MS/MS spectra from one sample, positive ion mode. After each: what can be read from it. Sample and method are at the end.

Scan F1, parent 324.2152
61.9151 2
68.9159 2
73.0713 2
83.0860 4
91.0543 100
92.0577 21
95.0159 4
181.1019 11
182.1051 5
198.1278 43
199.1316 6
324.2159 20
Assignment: Ion C21H27N2O+, likely [M+H]+ of C21H26N2O; structure open. The selected precursor is its M+1 isotope peak. Retention 2.5 min.

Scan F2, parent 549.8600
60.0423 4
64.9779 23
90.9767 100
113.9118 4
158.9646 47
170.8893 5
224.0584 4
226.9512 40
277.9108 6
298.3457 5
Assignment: Likely inorganic or metal-containing ion. Retention 13.8 min.

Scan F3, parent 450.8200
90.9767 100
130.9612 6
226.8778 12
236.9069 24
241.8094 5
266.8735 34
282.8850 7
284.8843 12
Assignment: Likely inorganic or metal-containing ion. Retention 14.1 min.

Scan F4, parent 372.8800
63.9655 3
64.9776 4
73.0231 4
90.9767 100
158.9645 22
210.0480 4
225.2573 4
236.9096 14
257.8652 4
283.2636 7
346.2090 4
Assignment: Likely inorganic or metal-containing ion. Retention 13.9 min.

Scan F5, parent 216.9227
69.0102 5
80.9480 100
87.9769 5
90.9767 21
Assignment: Likely inorganic or metal-containing ion. Retention 4.5 min.

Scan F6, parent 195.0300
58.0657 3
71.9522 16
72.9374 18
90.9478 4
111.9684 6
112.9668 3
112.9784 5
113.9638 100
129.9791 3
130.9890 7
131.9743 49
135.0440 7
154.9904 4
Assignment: Likely inorganic or metal-containing ion. Retention 6.5 min.

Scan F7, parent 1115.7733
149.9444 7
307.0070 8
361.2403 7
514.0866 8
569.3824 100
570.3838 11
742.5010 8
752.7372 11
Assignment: Tentative composition C66H108NaO12+. Another ion of the same compound would help confirm this. Some main peaks are unassigned, so the spectrum may be mixed. Retention 3.8 min.

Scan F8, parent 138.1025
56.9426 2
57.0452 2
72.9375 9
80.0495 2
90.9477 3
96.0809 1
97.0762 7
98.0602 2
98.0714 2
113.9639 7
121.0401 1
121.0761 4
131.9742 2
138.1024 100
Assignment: Ion formula C7H12N3+; adduct and structure open. Retention 5.8 min.

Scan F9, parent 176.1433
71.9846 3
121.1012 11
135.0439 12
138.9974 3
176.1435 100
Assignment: Tentative composition C12H18N+. Retention 2.6 min.

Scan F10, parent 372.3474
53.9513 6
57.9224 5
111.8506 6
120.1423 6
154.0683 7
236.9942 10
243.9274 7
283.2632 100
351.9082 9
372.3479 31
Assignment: Tentative composition C22H46NO3+. Retention 3.8 min.
Annotated peaks: 372.3479 C22H46NO3+ precursor; 283.2632 C18H35O2+ (loss of C4H11NO)

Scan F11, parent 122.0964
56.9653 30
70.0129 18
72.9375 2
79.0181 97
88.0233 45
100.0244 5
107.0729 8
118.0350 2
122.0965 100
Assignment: Tentative composition C8H12N+. This spectrum alone may not be enough to confirm it. Some main peaks are unassigned, so the spectrum may be mixed. Retention 14.2 min.

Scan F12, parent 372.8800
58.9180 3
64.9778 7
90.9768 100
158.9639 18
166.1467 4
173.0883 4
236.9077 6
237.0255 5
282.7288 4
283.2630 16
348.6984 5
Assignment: Likely inorganic or metal-containing ion. Retention 6.0 min.

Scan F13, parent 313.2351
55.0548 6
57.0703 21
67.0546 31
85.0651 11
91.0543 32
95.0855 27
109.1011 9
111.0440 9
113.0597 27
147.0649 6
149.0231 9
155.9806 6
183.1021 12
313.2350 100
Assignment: Candidate ion formulas, none certain: C16H34NaO4+ (82% of fragment height). Retention 2.6 min.

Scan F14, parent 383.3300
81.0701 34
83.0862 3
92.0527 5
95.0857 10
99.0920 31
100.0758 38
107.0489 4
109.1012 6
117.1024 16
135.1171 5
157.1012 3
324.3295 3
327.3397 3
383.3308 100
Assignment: Tentative composition C27H43O+. A better scan would help confirm this. Retention 2.9 min.

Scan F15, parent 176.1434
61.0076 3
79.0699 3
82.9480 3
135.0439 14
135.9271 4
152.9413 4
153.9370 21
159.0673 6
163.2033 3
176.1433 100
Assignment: Tentative composition C12H18N+. Retention 13.9 min.

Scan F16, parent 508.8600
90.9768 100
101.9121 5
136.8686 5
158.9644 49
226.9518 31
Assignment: Likely inorganic or metal-containing ion. Retention 5.9 min.

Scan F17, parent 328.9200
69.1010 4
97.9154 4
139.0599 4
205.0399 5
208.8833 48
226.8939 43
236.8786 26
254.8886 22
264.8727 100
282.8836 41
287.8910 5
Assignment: Likely inorganic or metal-containing ion. Retention 5.9 min.

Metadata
Acquired on: Q Exactive
Sample metadata: run type: blank
Study: ONR Primary - Rat - fecal
